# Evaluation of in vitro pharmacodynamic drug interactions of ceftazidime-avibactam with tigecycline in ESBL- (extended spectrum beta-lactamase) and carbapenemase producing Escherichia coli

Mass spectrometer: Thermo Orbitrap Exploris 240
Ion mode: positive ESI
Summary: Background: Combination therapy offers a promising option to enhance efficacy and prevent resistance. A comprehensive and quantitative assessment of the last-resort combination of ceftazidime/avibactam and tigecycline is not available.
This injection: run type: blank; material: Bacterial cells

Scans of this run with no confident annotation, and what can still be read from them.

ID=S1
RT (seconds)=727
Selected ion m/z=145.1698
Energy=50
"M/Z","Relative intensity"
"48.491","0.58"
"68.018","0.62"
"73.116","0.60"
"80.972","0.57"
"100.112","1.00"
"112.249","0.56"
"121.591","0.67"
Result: Composition C8H21N2+; not identified further. Much of the strong signal is not assigned to this ion. The spectrum may be mixed.

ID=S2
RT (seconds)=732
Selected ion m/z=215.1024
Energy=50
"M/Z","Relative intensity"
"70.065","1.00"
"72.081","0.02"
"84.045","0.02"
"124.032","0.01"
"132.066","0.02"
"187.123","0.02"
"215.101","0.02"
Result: Ion C9H15N2O4+, likely [M+H]+ of C9H14N2O4; structure open. Likely class: Carboxylic acids and derivatives. (p = 0.88) The spectrum may be mixed.
Fragment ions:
  215.101 precursor
  70.065 C4H8N+

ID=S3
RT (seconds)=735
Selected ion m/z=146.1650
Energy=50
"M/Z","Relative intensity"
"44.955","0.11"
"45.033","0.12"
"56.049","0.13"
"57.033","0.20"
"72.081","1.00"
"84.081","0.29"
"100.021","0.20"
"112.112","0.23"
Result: Tentatively spermidine, NCCCCNCCCN (C7H19N3, [M+H]+).
